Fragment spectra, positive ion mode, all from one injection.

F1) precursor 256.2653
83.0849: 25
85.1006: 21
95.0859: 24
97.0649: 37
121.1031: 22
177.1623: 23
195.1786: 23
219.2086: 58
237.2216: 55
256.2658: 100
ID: Tentative composition C16H34NO+. This scan alone may not settle the call. Some main peaks are unassigned, so the spectrum may be mixed. Observed at 418 s.

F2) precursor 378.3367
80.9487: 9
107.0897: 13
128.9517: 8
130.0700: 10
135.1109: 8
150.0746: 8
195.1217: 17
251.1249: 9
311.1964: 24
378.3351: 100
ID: The ion is C22H45NNaO2+. Another ion of the same compound would help confirm this. Observed at 419 s.

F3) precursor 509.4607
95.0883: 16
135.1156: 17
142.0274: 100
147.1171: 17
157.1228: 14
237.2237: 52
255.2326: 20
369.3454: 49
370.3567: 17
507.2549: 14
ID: The ion is C32H61O4+. This scan alone may not settle the call. Observed at 419 s.

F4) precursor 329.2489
93.0700: 7 (C7H9+)
107.0858: 10 (C8H11+)
133.1026: 8 (C10H13+)
149.0620: 11 (C9H9O2+)
161.1344: 10 (C12H17+)
163.1499: 7 (C12H19+)
173.1370: 7
215.1804: 7 (C16H23+)
233.1500: 6
329.2506: 100 (C22H33O2+ precursor)
ID: Tentative composition C22H33O2+. This scan alone may not settle the call. Observed at 420 s.

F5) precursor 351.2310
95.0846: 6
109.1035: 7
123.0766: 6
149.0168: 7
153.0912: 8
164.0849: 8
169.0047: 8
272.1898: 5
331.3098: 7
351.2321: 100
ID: Tentative composition C22H32NaO2+. Another ion of the same compound would help confirm this. Observed at 420 s.

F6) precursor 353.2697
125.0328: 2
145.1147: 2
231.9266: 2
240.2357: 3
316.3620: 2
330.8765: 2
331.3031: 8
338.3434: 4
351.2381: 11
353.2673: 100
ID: Tentative composition C21H37O4+. This scan alone may not settle the call. Observed at 422 s.

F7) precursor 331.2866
85.1005: 29 (C6H13+)
95.0863: 21 (C7H11+)
97.1021: 13 (C7H13+)
109.1015: 23 (C8H13+)
137.1350: 15 (C10H17+)
149.0608: 71
207.1371: 24
239.2404: 96 (C16H31O+ (loss of C3H8O3))
257.2528: 35
313.2771: 100 (C19H37O3+ (loss of H2O))
ID: Tentative composition C19H39O4+. Observed at 422 s.

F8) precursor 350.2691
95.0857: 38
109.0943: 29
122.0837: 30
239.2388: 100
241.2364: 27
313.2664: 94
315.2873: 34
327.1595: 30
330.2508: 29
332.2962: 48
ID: Tentative composition C21H36NO3+. Some main peaks are unassigned, so the spectrum may be mixed. Observed at 423 s.

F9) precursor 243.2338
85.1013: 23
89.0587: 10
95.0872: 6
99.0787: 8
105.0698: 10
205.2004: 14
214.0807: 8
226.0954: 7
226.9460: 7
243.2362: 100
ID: The ion is C15H31O2+. This scan alone may not settle the call. Observed at 423 s.

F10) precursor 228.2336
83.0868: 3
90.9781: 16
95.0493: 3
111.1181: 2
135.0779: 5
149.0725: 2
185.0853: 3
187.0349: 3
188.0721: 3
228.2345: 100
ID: Tentative composition C14H30NO+. This scan alone may not settle the call. Observed at 424 s.

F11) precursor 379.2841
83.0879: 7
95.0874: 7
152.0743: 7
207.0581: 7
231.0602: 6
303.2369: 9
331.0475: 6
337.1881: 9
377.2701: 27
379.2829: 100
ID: Tentative composition C23H39O4+. This scan alone may not settle the call. Observed at 424 s.

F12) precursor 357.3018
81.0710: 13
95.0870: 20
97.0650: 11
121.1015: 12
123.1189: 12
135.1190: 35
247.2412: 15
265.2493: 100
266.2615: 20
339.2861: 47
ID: The ion is C21H41O4+. Observed at 426 s.

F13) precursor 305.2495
79.0547: 27 (C6H7+)
113.0654: 10
121.1025: 29 (C9H13+)
135.0824: 13 (C9H11O+)
135.1174: 17 (C10H15+)
167.1093: 25 (C10H15O2+)
207.1397: 19 (C13H19O2+ (loss of C7H14))
269.2342: 18
287.2493: 16
305.2507: 100 (C20H33O2+ precursor)
ID: Tentative composition C20H33O2+. Observed at 427 s.

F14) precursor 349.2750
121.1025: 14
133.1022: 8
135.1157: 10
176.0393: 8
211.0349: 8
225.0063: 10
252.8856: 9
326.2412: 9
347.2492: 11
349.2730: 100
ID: The ion is C22H37O3+. This scan alone may not settle the call. Observed at 427 s.

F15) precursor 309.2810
83.0878: 29 (C6H11+)
95.0864: 38 (C7H11+)
97.1011: 23 (C7H13+)
109.0999: 21
133.1013: 29 (C10H13+)
179.1819: 20 (C13H23+)
245.2271: 64 (C18H29+ (loss of C2H8O2))
263.2385: 100 (C18H31O+ (loss of C2H6O))
264.2415: 25
309.2817: 33
ID: Ion C20H37O2+, likely [M+H]+ of C20H36O2; structure open. Likely class: Fatty Acyls. Observed at 427 s.

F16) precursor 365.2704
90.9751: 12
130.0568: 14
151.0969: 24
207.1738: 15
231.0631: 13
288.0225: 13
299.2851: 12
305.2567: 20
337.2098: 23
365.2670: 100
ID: Tentative composition C22H37O4+. This scan alone may not settle the call. Observed at 428 s.

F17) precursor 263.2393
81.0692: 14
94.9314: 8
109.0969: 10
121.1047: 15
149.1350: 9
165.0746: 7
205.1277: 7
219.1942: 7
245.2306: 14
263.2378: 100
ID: The ion is C18H31O+. This scan alone may not settle the call. Observed at 429 s.

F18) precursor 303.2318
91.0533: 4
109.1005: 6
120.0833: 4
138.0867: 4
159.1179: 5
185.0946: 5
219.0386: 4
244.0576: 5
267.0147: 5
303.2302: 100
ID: Tentative composition C20H31O2+. This scan alone may not settle the call. Observed at 429 s.

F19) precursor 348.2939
85.1037: 29
89.0589: 30
123.0818: 100 (C8H11O+)
149.0985: 27 (C10H13O+)
179.0590: 29
179.1440: 95 (C12H19O+)
275.2032: 25 (C18H27O2+ (loss of C4H11N))
293.2156: 66
331.2313: 28
331.2621: 25 (C22H35O2+ (loss of NH3))
ID: Tentative composition C22H38NO2+. This scan alone may not settle the call. Observed at 432 s.
Possible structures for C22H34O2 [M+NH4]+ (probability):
  Topterone, CCCC1(O)CCC2C3CCC4=CC(=O)CCC4(C)C3CCC21C, p=7%
  CC(CO)C1CCC2C3CCC4=CC(=O)CCC4(C)C3CCC12C, p=3%
  none of these, p=90%

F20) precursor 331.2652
91.0525: 11
109.1001: 17 (C8H13+)
133.1028: 14 (C10H13+)
135.1208: 14
149.0391: 14
149.0607: 100 (C9H9O2+)
207.1299: 12
329.1220: 17
329.1532: 16
331.2643: 78 (C22H35O2+ precursor)
ID: Tentative composition C22H35O2+. This scan alone may not settle the call. Observed at 433 s.

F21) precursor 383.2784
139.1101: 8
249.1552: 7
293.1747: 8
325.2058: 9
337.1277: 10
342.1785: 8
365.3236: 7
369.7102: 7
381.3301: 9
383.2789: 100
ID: Tentative composition C22H39O5+. This scan alone may not settle the call. Observed at 433 s.

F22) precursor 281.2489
83.0869: 100 (C6H11+)
95.0868: 42 (C7H11+)
97.1028: 88 (C7H13+)
111.1148: 39
125.0978: 31 (C8H13O+)
125.1321: 59 (C9H17+)
165.1283: 28 (C11H17O+)
245.2288: 97 (C18H29+ (loss of 2 H2O))
263.2384: 80 (C18H31O+ (loss of H2O))
264.2417: 24
ID: A weak lead: FA 18:2, C18H32O2, [M+H]+. Observed at 435 s.

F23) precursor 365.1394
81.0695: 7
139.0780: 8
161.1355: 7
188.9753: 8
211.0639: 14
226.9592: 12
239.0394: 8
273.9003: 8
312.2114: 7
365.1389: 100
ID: The ion is C20H22NaO5+. Another ion of the same compound would help confirm this. Observed at 437 s.

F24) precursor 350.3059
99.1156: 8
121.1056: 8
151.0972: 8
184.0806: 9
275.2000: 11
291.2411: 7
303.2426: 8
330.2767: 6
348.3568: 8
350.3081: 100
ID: Tentative composition C22H40NO2+. This scan alone may not settle the call. Observed at 437 s.

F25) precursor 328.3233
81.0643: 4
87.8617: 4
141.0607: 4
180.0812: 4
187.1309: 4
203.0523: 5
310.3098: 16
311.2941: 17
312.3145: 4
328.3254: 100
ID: The ion is C20H42NO2+. Observed at 438 s.

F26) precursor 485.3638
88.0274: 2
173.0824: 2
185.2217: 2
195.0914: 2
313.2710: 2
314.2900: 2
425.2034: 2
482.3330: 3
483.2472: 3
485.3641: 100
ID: Tentative composition C31H49O4+. This scan alone may not settle the call. Observed at 439 s.

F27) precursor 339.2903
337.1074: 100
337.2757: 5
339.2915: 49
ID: Tentative composition C21H39O3+. This scan alone may not settle the call. Some main peaks are unassigned, so the spectrum may be mixed. Observed at 443 s.

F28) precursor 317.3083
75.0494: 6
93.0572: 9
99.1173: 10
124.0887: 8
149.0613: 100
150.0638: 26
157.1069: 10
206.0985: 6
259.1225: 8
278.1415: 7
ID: Tentative composition C19H41O3+. This scan alone may not settle the call. Some main peaks are unassigned, so the spectrum may be mixed. Observed at 446 s.

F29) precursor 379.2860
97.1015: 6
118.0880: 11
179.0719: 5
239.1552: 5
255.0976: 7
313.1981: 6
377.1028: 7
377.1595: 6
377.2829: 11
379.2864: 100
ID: Tentative composition C21H40NaO4+. This scan alone may not settle the call. Observed at 446 s.

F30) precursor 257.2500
83.0863: 5 (C6H11+)
85.1024: 10 (C6H13+)
89.0606: 18
95.0865: 4 (C7H11+)
97.1033: 6 (C7H13+)
103.0761: 13 (C5H11O2+)
109.1023: 4 (C8H13+)
117.0929: 8 (C6H13O2+)
149.1307: 5
257.2498: 100 (C16H33O2+ precursor)
ID: Tentative composition C16H33O2+. This scan alone may not settle the call. Observed at 448 s.

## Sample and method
Source: Homo sapiens
Mass spectrometer: impact
Run details: time: day 6; material: feces; clinical group: healthy; extract: ethanol-water (9:1); method: C18 reverse phase, ESI positive, Maxis Impact HD
Title: Malawi Legume Study
MassIVE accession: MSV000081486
